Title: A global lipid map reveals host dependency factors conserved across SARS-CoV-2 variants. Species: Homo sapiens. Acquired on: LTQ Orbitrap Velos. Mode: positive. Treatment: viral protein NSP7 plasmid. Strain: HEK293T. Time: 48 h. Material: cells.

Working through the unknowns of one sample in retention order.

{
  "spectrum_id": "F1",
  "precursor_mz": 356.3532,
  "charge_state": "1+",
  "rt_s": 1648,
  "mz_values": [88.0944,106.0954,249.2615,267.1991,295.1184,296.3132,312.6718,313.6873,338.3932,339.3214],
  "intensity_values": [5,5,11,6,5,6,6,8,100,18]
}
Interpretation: Tentative composition C22H46NO2+. Much of the strong signal is not assigned to this ion.

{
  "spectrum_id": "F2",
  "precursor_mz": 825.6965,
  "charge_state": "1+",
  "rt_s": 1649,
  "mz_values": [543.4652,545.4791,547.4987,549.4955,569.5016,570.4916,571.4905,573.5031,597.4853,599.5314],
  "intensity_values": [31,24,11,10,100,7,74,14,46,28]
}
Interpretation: Composition C51H94NaO6+; not identified further. A better scan would help confirm this.

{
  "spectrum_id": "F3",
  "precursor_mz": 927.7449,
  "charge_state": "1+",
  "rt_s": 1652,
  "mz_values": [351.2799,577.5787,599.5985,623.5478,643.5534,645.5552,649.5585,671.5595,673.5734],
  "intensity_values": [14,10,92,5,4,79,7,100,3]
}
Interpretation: Tentative composition C59H100NaO6+.
Peak formulas, by exact mass: 671.5595 C41H76NaO5+; 599.5985 C38H79O4+

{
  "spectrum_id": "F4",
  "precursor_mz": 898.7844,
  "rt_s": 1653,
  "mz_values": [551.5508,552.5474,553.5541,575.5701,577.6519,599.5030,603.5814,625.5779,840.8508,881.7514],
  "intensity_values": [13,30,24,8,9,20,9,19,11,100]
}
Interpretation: Tentative composition C57H102NO6+. The selected precursor is its M+2 isotope peak.

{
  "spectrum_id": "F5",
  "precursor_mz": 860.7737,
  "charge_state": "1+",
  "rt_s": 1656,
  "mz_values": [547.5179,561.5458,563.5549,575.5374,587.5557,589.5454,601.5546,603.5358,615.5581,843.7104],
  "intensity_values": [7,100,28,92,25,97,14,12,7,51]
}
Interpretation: Tentative composition C54H102NO6+.

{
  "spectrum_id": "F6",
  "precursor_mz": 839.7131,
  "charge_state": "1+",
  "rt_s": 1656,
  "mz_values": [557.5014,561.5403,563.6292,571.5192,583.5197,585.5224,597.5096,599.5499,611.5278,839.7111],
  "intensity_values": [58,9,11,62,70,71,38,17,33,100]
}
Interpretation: Tentative composition C52H96NaO6+. This ion alone may not settle the call.

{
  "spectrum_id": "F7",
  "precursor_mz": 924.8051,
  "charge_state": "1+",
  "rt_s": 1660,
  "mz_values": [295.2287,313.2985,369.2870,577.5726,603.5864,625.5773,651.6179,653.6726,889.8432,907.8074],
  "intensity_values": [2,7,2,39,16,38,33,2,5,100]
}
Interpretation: Tentative composition C59H106NO6+.

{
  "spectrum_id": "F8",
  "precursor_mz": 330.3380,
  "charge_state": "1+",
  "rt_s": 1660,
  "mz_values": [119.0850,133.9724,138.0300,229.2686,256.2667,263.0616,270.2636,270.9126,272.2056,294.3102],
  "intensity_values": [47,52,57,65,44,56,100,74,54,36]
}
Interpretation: Tentative composition C20H44NO2+. Much of the strong signal is not assigned to this ion.

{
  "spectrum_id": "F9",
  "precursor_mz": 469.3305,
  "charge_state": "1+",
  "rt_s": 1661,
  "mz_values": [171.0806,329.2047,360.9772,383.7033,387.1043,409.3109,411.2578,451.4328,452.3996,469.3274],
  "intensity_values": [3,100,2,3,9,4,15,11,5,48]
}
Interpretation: Tentative composition C28H46NaO4+. A better scan would help confirm this. Much of the strong signal is not assigned to this ion.

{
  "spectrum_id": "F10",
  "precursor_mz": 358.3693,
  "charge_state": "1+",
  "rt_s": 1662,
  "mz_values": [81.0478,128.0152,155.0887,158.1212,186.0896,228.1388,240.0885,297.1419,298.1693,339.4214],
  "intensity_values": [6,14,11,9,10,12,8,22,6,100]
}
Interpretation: Tentative composition C22H48NO2+. Much of the strong signal is not assigned to this ion.

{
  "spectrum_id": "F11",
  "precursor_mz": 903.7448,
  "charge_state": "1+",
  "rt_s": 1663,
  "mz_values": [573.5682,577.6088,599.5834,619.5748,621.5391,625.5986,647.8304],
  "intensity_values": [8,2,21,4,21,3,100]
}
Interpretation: Composition C57H100NaO6+; not identified further. A better scan would help confirm this.

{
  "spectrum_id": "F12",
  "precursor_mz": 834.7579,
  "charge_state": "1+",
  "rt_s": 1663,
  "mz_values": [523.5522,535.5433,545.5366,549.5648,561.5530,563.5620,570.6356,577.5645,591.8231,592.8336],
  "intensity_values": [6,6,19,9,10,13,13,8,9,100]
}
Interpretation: Composition C52H100NO6+; not identified further. A better scan would help confirm this. Much of the strong signal is not assigned to this ion.

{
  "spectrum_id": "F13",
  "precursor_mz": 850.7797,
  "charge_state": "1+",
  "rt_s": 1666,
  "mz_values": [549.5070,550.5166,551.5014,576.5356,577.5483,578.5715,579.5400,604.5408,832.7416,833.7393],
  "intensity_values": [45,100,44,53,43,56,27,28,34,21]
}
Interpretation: Composition C53H102NO6+; not identified further. The selected precursor is its M+2 isotope peak.

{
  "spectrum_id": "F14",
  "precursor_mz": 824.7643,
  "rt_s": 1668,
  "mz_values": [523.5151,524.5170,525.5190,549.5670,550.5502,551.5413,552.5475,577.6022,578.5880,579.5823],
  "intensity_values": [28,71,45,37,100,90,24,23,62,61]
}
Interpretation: Tentative composition C51H100NO6+. The selected precursor is its M+2 isotope peak.

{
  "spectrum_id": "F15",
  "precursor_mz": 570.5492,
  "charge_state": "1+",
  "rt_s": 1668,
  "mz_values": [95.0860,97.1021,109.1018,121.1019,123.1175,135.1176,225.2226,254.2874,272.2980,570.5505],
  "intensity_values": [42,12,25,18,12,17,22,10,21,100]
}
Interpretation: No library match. Candidate ion formulas, none certain: C35H72NO4+ (78% of fragment height). Low-mass fragments fit 135.1176 C10H15+, 123.1175 C9H15+, 121.1019 C9H13+, 109.1018 C8H13+, 97.1021 C7H13+, 95.0860 C7H11+.

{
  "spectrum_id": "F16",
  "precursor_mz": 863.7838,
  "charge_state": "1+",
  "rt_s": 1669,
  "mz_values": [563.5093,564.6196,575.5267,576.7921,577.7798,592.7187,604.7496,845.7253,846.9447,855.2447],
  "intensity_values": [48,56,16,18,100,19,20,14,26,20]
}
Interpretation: Tentative composition C53H103N2O6+. This ion alone may not settle the call.

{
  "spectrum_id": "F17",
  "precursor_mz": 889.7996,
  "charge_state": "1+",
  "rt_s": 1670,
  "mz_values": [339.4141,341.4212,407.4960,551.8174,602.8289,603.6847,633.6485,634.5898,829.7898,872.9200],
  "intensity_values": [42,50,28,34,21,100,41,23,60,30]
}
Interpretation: Tentative composition C55H105N2O6+. This ion alone may not settle the call.

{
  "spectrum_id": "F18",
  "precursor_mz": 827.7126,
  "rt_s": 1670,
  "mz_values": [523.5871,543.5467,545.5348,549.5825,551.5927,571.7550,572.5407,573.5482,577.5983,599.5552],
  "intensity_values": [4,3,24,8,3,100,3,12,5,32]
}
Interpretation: Composition C51H96NaO6+; not identified further. A better scan would help confirm this. Much of the strong signal is not assigned to this ion.

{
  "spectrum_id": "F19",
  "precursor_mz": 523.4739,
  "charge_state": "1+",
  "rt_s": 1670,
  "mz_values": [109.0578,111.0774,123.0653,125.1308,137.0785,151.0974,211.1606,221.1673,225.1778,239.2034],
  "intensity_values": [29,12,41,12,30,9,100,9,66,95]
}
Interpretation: Composition C33H63O4+; not identified further. A better scan would help confirm this. Much of the strong signal is not assigned to this ion.

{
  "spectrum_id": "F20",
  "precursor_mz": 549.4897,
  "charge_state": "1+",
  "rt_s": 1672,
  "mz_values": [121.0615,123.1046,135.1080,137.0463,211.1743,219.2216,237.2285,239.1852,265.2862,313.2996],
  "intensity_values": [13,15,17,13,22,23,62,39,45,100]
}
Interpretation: Composition C35H65O4+; not identified further. A better scan would help confirm this. Much of the strong signal is not assigned to this ion.

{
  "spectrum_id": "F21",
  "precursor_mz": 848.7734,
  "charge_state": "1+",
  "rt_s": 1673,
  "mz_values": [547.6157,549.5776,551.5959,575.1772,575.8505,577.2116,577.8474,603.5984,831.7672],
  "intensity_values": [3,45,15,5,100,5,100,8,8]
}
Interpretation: Tentative composition C53H102NO6+. Much of the strong signal is not assigned to this ion.

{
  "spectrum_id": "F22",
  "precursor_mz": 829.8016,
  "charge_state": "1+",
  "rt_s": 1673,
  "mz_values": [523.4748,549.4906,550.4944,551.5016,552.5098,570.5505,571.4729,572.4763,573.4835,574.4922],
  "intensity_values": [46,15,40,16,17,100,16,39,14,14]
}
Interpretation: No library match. No formula scored well.

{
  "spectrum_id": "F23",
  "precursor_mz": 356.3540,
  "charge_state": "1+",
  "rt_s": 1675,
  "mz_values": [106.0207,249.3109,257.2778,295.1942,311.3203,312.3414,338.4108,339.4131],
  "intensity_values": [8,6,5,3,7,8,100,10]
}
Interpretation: Composition C22H46NO2+; not identified further. Much of the strong signal is not assigned to this ion.

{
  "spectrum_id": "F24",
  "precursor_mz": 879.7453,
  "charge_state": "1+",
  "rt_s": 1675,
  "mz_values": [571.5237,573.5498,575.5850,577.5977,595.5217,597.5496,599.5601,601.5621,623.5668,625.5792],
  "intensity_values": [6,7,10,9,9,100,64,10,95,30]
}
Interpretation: Composition C55H100NaO6+; not identified further. A better scan would help confirm this.

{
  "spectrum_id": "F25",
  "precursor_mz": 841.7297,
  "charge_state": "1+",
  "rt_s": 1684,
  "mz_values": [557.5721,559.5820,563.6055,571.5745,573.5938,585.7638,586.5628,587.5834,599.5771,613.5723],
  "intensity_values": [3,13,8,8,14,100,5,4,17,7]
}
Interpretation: Composition C52H98NaO6+; not identified further. A better scan would help confirm this. Much of the strong signal is not assigned to this ion.

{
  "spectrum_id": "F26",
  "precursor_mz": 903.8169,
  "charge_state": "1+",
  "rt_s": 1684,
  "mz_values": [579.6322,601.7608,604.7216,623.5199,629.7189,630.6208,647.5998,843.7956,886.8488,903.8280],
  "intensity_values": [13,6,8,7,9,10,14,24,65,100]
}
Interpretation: Tentative composition C56H107N2O6+. This ion alone may not settle the call.

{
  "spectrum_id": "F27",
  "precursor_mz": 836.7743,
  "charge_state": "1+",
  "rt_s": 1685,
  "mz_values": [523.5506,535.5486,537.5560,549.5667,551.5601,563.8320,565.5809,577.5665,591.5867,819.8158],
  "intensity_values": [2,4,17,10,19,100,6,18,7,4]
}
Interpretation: Tentative composition C52H102NO6+. A better scan would help confirm this. Much of the strong signal is not assigned to this ion.

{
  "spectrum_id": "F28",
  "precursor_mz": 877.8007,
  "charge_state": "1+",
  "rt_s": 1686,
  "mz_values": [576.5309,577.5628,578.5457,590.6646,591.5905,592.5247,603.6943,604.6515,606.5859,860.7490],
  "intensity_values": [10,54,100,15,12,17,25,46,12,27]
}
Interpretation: Tentative composition C54H105N2O6+. A better scan would help confirm this.

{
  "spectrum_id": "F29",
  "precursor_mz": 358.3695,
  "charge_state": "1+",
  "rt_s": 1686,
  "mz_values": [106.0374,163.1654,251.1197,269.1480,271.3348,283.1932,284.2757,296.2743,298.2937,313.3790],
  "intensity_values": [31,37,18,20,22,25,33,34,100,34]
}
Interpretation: Tentative composition C22H48NO2+. Much of the strong signal is not assigned to this ion.

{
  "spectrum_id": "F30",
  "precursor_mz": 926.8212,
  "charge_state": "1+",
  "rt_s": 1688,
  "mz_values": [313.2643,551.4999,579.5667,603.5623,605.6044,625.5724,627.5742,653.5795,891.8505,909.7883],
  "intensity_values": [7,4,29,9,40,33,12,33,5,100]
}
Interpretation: Composition C59H108NO6+; not identified further.

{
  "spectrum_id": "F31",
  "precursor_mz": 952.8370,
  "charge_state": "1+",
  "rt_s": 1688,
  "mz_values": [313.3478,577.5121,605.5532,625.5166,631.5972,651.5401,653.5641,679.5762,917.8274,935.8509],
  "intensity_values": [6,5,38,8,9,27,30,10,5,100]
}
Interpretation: Composition C61H110NO6+; not identified further.
Peak formulas, by exact mass: 679.5762 C41H77NO6+•; 651.5401 C43H71O4+; 605.5532 C39H73O4+; 313.3478 C21H45O+

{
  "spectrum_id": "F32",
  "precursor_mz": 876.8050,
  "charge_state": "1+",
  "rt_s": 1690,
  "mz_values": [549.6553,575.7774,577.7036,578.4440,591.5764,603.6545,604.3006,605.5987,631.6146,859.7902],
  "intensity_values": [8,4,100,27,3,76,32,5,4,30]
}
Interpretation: Tentative composition C55H106NO6+.

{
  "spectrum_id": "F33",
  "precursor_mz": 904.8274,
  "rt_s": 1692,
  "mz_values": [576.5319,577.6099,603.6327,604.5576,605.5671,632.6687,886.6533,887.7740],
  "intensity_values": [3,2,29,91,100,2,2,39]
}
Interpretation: Composition C57H108NO6+; not identified further. The selected precursor is its M+2 isotope peak.

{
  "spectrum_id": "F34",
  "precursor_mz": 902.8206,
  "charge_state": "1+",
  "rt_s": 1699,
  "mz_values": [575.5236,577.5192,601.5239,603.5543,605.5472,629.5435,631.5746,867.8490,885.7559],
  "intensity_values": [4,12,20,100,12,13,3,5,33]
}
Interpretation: Tentative composition C57H108NO6+.
